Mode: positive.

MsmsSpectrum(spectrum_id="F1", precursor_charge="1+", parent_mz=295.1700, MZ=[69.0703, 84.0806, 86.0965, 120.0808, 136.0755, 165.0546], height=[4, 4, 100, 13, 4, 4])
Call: By mass alone: 120.0808 C8H10N+, 86.0965 C5H12N+. Often a marker: 86.0965 (leucine or isoleucine immonium); isomers are possible. No confident formula. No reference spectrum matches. RT = 59 s

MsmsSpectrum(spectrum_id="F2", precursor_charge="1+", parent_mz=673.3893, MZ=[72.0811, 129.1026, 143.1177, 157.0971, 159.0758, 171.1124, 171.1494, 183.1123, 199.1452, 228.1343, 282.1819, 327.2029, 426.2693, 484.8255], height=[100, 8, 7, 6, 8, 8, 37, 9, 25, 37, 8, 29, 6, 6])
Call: By mass alone: 171.1494 C9H19N2O+, 159.0758 C6H11N2O3+, 157.0971 C7H13N2O2+, 143.1177 C7H15N2O+, 129.1026 C6H13N2O+, 72.0811 C4H10N+. No confident formula. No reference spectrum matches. RT = 135 s

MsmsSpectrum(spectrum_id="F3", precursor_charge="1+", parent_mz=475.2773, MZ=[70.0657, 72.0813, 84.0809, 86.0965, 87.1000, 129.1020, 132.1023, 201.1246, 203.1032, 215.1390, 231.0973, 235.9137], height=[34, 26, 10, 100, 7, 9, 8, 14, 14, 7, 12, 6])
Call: By mass alone: 132.1023 C6H14NO2+, 86.0965 C5H12N+, 84.0809 C5H10N+, 72.0813 C4H10N+, 70.0657 C4H8N+. Often a marker: 86.0965 (leucine or isoleucine immonium), 70.0657 (proline immonium); isomers are possible. Formula candidates: C24H40N2NaO6+ (89% of fragment height). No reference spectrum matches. RT = 173 s

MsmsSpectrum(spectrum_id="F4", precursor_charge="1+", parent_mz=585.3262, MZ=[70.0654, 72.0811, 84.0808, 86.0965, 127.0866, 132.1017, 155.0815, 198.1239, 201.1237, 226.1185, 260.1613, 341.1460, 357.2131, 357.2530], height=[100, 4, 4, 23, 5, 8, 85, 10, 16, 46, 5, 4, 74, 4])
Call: C26H45N6O9+; most likely C26H44N6O9 as [M+H]+. No structure assigned. Class: Polypeptides. (p = 0.90). RT = 180 s.
Peak formulas, by exact mass: 357.2530 C22H33N2O2+ | 260.1613 C11H22N3O4+ | 226.1185 C10H16N3O3+ | 201.1237 C9H17N2O3+ | 198.1239 C9H16N3O2+ | 155.0815 C7H11N2O2+ | 132.1017 C6H14NO2+ | 127.0866 C6H11N2O+ | 86.0965 C5H12N+ | 84.0808 C5H10N+ | 72.0811 C4H10N+ | 70.0654 C4H8N+

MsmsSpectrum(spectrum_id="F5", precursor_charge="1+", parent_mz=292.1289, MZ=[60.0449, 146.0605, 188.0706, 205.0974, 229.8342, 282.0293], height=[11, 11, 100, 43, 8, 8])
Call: Likely NC(CO)C(=O)NC(Cc1c[nH]c2ccccc12)C(=O)O or a close isomer (C14H17N3O4, [M+H]+). Class: Carboxylic acids and derivatives. (p = 0.72). RT = 90 s.
Peak formulas, by exact mass: 205.0974 C11H13N2O2+ (C3H5NO2 lost) | 188.0706 C11H10NO2+ | 146.0605 C9H8NO+ | 60.0449 C2H6NO+
Ranked candidates for C14H17N3O4 [M+H]+: NC(CO)C(=O)NC(Cc1c[nH]c2ccccc12)C(=O)O, p=72% | other, p=28%

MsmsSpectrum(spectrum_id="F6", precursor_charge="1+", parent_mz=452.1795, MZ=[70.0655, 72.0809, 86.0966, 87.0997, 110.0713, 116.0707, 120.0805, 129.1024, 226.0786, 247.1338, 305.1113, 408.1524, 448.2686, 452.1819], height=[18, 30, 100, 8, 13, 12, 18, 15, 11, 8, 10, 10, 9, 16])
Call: By mass alone: 129.1024 C6H13N2O+, 120.0805 C8H10N+, 116.0707 C5H10NO2+, 110.0713 C5H8N3+, 86.0966 C5H12N+, 72.0809 C4H10N+, 70.0655 C4H8N+. Often a marker: 120.0805 (phenylalanine immonium), 86.0966 (leucine or isoleucine immonium), 70.0655 (proline immonium); isomers are possible. No confident formula. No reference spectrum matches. RT = 164 s

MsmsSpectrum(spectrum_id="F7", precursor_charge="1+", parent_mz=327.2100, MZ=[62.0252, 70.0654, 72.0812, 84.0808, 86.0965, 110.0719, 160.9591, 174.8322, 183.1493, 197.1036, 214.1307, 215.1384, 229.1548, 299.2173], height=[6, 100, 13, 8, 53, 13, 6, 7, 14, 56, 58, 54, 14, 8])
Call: By mass alone: 86.0965 C5H12N+, 84.0808 C5H10N+, 72.0812 C4H10N+, 70.0654 C4H8N+. Often a marker: 86.0965 (leucine or isoleucine immonium), 70.0654 (proline immonium); isomers are possible. No confident formula. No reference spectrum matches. RT = 133 s

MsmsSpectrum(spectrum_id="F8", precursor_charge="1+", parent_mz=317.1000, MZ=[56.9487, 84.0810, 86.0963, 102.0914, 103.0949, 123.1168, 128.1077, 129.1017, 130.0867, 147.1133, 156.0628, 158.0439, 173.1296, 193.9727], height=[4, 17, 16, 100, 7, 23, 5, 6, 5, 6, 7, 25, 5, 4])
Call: By mass alone: 130.0867 C6H12NO2+, 128.1077 C7H14NO+, 123.1168 C9H15+, 102.0914 C5H12NO+, 86.0963 C5H12N+, 84.0810 C5H10N+. Often a marker: 86.0963 (leucine or isoleucine immonium), 84.0810 (lysine or pipecolate immonium); isomers are possible. No confident formula. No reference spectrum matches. RT = 124 s

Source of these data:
Organism or sample type: Rattus
Acquired on: Q Exactive
Study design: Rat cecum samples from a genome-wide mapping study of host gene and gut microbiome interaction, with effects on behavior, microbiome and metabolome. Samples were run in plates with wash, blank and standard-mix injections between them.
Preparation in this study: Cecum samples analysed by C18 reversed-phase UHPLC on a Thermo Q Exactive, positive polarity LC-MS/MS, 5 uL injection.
Sample: material: cecum; method: C18 reversed-phase UHPLC, Q Exactive, positive mode
Dataset: SEED - Rat Cecum
